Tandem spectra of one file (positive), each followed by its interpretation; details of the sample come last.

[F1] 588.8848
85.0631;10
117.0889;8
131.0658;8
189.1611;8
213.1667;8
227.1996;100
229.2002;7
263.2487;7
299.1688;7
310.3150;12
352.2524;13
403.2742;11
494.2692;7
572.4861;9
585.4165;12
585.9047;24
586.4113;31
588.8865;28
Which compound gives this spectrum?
Not annotated. Retention 517 s.

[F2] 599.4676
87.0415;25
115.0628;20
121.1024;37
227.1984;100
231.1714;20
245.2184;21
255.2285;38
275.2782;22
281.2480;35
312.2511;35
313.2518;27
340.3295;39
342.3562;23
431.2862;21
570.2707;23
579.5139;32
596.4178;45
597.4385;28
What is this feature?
Ion formula probably C36H64NaO5+. This ion alone may not settle the call. Retention 517 s.

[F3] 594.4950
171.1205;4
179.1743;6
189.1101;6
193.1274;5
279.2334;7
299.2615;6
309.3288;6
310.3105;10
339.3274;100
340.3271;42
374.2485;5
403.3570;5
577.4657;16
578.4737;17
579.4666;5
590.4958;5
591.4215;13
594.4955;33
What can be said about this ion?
Ion formula probably C32H68NO8+. This ion alone may not settle the call. Retention 520 s.

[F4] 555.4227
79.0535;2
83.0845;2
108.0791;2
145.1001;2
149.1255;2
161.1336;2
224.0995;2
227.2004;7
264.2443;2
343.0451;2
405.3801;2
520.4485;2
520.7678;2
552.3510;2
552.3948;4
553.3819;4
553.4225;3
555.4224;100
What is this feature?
Ion formula C30H60NaO7+; adduct and structure open. A better scan would help confirm this. Retention 521 s.

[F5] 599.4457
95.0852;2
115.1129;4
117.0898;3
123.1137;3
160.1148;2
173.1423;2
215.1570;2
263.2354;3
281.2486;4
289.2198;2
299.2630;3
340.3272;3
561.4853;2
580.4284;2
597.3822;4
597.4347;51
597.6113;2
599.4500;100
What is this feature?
Ion formula probably C32H64NaO8+. This ion alone may not settle the call. Retention 522 s.

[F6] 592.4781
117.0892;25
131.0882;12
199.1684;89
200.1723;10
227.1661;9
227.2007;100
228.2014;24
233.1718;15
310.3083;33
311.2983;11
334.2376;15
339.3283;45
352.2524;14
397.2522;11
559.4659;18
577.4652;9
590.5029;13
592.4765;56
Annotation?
Ion formula probably C32H66NO8+. Confidence 0.75. Retention 522 s.
Fragment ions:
- 199.1684 C12H23O2+
- 227.2007 C14H27O2+
- 310.3083 C20H40NO+
- 592.4765 C32H66NO8+ (precursor)

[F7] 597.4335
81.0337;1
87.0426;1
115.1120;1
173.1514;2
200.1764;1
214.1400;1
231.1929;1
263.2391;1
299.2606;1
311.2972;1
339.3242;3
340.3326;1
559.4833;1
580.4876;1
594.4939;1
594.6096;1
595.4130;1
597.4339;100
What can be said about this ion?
Ion formula probably C32H62NaO8+. This ion alone may not settle the call. Retention 523 s.

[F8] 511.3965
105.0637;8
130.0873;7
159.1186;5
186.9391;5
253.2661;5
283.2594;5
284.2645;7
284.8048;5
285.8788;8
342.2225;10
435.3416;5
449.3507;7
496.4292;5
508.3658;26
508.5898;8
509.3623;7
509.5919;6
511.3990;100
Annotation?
Ion formula probably C28H56NaO6+. A better scan would help confirm this. Retention 523 s.

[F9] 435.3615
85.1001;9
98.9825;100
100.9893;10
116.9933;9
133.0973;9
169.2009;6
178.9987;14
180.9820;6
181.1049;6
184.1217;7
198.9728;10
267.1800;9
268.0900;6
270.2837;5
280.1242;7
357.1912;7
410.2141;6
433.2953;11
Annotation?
Ion formula C24H52O4P+; adduct and structure open. A better scan would help confirm this. Some main peaks are unassigned, so the spectrum may be mixed. Retention 523 s.

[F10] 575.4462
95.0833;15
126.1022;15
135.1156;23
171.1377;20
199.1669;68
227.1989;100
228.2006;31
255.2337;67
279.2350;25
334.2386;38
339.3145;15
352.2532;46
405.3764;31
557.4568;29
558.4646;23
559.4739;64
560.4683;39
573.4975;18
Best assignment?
Unknown. Retention 524 s.

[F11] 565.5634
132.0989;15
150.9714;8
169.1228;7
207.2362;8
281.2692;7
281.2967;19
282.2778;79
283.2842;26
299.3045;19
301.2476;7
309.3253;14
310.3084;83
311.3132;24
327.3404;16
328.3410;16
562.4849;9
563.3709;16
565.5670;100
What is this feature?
[M+H]+ of C36H72N2O2; a weak lead is N-[2-(hexadecanoylamino)ethyl]octadecanamide, CCCCCCCCCCCCCCCCCC(=O)NCCNC(=O)CCCCCCCCCCCCCCC or something close to it. A better scan would help confirm this. Confidence 0.61. Retention 533 s.
Fragment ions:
- 169.1228 C10H17O2+
- 282.2778 C18H36NO+
- 299.3045 C18H39N2O+
- 309.3253 C20H41N2+
- 310.3084 C20H40NO+
- 565.5670 C36H73N2O2+ (precursor)
Chance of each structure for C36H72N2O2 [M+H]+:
- N-[2-(hexadecanoylamino)ethyl]octadecanamide, CCCCCCCCCCCCCCCCCC(=O)NCCNC(=O)CCCCCCCCCCCCCCC, p=0.61
- other, p=0.39

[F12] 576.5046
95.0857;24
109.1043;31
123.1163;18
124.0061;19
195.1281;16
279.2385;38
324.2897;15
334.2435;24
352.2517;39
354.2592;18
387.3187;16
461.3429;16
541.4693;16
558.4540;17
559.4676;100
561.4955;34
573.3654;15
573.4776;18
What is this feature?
Fragments with one fitting formula: 123.1163 C9H15+, 95.0857 C7H11+. Retention 538 s.

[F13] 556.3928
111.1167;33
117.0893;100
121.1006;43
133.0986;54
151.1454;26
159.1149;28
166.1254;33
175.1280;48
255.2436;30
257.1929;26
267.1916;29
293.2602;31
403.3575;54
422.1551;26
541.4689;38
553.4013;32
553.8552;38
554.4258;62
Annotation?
Fragments with one fitting formula: 121.1006 C9H13+, 111.1167 C8H15+. Retention 539 s.

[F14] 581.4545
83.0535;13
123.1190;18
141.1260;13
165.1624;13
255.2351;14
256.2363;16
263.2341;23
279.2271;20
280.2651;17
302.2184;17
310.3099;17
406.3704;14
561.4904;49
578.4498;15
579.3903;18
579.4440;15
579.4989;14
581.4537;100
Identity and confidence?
Ion formula probably C36H62NaO4+. This ion alone may not settle the call. Some main peaks are unassigned, so the spectrum may be mixed. Retention 541 s.

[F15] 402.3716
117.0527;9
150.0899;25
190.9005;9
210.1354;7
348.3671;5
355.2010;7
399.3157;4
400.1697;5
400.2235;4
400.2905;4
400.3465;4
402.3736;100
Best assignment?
Ion formula probably C27H48NO+. A better scan would help confirm this. Retention 544 s.

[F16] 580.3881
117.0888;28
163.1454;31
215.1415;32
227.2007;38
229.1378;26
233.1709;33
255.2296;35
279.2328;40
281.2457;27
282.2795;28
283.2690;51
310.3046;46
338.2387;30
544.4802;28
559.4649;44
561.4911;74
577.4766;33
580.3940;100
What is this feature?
Unknown. Retention 547 s.

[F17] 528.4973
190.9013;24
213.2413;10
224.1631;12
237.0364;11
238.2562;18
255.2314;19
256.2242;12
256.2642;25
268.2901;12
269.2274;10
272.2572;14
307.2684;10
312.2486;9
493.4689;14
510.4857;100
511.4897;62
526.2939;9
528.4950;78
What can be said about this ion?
Likely the lipid Cer 32:0;O3 (C32H65NO4, [M+H]+). Retention 549 s.

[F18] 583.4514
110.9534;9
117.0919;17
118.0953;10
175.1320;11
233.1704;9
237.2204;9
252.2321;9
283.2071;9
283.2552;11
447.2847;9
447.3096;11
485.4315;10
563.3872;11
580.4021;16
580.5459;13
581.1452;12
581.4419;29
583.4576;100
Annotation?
Not annotated. Retention 551 s.

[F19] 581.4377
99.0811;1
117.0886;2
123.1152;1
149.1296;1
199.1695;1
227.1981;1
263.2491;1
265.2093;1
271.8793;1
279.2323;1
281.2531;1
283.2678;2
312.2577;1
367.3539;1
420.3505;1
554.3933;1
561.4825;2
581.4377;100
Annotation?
Ion formula probably C32H62NaO7+. This ion alone may not settle the call. Retention 552 s.

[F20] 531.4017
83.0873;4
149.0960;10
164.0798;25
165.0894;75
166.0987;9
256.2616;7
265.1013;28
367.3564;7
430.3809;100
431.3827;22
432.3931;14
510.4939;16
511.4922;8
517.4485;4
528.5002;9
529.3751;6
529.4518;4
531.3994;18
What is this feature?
Ion formula probably C33H55O5+. A better scan would help confirm this. Retention 552 s.

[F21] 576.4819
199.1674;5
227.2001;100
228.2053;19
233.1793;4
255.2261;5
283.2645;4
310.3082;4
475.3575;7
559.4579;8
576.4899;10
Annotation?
[M+NH4]+ of C32H62O7; a weak lead is CCCCCCCCCCCC(=O)OCCOCCOCCOCCOC(=O)CCCCCCCCCCC or something close to it. Likely class: Glycerolipids. Confidence 0.61. Retention 554 s.
Fragment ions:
- 227.2001 C14H27O2+
- 559.4579 C32H63O7+ loss of NH3
Chance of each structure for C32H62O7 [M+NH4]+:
- CCCCCCCCCCCC(=O)OCCOCCOCCOCCOC(=O)CCCCCCCCCCC, p=0.61
- other, p=0.39

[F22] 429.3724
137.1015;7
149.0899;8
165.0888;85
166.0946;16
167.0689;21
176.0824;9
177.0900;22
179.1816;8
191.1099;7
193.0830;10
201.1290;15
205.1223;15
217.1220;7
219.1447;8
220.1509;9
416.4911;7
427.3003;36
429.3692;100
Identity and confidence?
Ion formula C29H49O2+; adduct and structure open. Retention 555 s.

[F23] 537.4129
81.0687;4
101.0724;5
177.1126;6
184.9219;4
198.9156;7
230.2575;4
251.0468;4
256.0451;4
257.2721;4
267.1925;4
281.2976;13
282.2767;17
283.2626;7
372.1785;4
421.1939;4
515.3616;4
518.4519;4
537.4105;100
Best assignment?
Ion formula probably C30H58NaO6+. This ion alone may not settle the call. Retention 557 s.

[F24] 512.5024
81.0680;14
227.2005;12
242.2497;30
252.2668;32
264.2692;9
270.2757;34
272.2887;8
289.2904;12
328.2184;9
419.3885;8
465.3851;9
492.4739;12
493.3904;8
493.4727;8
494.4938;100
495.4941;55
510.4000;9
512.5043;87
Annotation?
Ion C32H66NO3+, likely [M+H]+ of C32H65NO3; structure open. Retention 561 s.

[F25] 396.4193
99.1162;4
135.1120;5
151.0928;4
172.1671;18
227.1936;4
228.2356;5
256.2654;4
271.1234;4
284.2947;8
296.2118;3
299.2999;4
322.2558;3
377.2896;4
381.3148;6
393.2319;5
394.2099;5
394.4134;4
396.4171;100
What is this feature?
Ion formula probably C26H54NO+. A better scan would help confirm this. Retention 563 s.

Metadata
Source: Homo sapiens
Instrument: maXis impact HD
Material: stool (fecal swab)
Method: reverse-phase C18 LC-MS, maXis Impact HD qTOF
Extract: 90% ethanol-water
Project: American Gut Phase 1 - Metabolomics
Keywords: human, stool, fecal, metabolome
